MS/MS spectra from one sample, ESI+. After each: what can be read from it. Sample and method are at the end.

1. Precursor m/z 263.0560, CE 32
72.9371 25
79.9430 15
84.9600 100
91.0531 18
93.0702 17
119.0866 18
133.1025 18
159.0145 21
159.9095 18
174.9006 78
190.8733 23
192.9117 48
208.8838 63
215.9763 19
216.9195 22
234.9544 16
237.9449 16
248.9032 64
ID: Likely inorganic or metal-containing ion. The spectrum may be mixed. Retention 783 s.

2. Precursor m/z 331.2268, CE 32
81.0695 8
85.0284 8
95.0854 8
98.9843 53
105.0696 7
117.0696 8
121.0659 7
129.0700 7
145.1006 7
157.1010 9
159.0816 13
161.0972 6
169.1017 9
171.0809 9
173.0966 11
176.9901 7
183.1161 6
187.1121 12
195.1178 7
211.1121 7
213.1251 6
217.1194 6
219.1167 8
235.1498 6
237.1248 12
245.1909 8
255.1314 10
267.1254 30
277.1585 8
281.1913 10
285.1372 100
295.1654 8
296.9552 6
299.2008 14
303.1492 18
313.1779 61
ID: Low-mass fragments fit 169.1017 C13H13+, 157.1010 C12H13+, 129.0700 C10H9+, 117.0696 C9H9+, 105.0696 C8H9+, 95.0854 C7H11+, 85.0284 C4H5O2+, 81.0695 C6H9+. The spectrum may be mixed. Retention 785 s.

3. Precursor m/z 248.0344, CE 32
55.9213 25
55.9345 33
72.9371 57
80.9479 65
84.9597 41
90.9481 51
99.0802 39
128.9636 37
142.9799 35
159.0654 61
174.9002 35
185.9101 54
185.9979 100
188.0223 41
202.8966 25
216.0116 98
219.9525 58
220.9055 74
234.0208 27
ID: Likely inorganic or metal-containing ion. Retention 783 s.

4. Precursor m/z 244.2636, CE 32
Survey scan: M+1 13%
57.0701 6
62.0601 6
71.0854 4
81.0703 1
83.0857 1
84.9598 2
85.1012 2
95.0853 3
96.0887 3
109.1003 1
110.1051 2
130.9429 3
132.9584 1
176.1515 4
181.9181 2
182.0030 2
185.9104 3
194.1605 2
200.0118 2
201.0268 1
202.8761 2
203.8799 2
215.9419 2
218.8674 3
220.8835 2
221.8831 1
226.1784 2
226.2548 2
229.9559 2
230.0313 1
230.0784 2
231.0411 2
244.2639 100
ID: Likely formula C15H33NO ([M+H]+, ion C15H34NO+). Retention 786 s.

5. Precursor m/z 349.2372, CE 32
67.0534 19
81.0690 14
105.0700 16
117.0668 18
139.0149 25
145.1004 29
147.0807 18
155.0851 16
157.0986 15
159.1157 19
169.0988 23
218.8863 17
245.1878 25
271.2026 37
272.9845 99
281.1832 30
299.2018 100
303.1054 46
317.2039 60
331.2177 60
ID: The ion is C21H33O4+. The spectrum may be mixed. Retention 784 s.

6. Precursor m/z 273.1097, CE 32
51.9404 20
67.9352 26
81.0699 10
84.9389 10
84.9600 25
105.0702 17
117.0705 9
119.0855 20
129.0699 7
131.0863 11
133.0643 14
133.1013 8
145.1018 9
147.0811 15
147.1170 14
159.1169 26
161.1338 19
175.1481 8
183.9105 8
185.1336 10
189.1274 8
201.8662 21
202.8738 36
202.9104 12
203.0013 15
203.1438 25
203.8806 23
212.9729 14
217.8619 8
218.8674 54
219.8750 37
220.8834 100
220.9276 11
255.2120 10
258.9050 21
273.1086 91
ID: The ion is C14H18NaO4+. This ion alone may not settle the call. The spectrum may be mixed. Retention 785 s.

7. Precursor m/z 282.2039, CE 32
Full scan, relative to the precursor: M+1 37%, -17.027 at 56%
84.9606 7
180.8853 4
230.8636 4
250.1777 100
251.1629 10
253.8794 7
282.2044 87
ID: Mass differences fit CH5N to 251.1629, CH4O to 250.1777. Retention 783 s.

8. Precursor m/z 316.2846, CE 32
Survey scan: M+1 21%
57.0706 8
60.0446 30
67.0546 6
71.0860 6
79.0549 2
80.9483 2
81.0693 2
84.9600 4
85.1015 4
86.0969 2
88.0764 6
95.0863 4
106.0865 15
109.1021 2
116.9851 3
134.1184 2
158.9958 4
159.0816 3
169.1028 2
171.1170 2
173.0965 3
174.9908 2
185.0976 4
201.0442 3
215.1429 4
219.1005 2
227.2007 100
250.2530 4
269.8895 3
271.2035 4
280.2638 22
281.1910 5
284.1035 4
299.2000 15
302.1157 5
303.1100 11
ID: Likely formula C18H37NO3 ([M+H]+, ion C18H38NO3+). Retention 784 s.
Fragment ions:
- 57.0706 C4H9+
- 60.0446 C2H6NO+
- 67.0546 C5H7+
- 71.0860 C5H11+
- 88.0764 C4H10NO+
- 106.0865 C4H12NO2+
- 227.2007 C14H27O2+ loss of C4H11NO
- 250.2530 C17H32N+ loss of CH6O3
- 280.2638 C18H34NO+ loss of 2 H2O

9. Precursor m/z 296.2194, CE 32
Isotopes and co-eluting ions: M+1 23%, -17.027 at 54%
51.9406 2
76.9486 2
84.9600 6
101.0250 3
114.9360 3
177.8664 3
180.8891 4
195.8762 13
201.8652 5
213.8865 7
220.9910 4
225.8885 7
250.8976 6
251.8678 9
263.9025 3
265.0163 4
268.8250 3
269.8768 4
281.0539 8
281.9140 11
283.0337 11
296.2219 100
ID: Likely inorganic or metal-containing ion. Retention 785 s.

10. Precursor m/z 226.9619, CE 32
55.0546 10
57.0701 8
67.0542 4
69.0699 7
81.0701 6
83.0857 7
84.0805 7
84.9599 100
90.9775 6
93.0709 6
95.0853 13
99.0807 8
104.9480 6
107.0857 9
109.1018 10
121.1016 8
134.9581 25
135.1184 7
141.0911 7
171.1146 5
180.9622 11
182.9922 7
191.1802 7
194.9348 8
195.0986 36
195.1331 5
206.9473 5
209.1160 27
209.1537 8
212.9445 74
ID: Unknown. The spectrum may be mixed. Retention 784 s.

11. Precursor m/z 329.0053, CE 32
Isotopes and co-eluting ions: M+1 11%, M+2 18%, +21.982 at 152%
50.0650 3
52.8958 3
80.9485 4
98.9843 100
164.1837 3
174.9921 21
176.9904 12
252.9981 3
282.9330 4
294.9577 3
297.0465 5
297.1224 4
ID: Likely inorganic or metal-containing ion. Retention 783 s.

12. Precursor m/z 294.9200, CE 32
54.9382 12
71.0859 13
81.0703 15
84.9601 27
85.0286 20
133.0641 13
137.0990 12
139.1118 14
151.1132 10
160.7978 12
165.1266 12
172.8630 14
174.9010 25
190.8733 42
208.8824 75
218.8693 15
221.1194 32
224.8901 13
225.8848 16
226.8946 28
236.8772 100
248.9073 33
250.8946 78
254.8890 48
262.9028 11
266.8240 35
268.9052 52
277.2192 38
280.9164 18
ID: Likely inorganic or metal-containing ion. The spectrum may be mixed. Retention 785 s.

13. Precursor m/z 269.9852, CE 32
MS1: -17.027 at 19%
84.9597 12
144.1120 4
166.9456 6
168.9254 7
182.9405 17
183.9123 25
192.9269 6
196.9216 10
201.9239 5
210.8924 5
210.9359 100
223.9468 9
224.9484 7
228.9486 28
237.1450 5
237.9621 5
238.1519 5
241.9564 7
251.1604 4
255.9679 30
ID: Likely inorganic or metal-containing ion. Retention 785 s.

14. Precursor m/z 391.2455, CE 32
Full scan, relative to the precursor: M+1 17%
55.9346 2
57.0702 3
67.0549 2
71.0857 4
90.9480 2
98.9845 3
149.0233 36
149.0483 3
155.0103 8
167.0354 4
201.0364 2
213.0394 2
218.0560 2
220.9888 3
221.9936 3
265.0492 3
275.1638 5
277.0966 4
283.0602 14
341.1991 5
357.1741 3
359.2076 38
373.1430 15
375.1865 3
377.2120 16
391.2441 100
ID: The ion is C21H36NaO5+. This scan alone may not settle the call. Retention 786 s.

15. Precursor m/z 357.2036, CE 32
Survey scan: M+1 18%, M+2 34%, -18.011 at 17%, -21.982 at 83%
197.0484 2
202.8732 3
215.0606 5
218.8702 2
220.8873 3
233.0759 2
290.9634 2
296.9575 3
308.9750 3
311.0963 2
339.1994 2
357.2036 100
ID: Ion formula probably C20H30NaO4+. This scan alone may not settle the call. Retention 786 s.

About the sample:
Acquired on: Thermo Q Exactive HF-X Orbitrap
Preparation in this study: Seminal plasma (50 µL) extracted with methanol containing tryptophan-d5, dried, reconstituted in water-methanol; reversed-phase UPLC HSS T3 C18, Q Exactive HF-X Orbitrap.
Run type: pooled QC
Sample: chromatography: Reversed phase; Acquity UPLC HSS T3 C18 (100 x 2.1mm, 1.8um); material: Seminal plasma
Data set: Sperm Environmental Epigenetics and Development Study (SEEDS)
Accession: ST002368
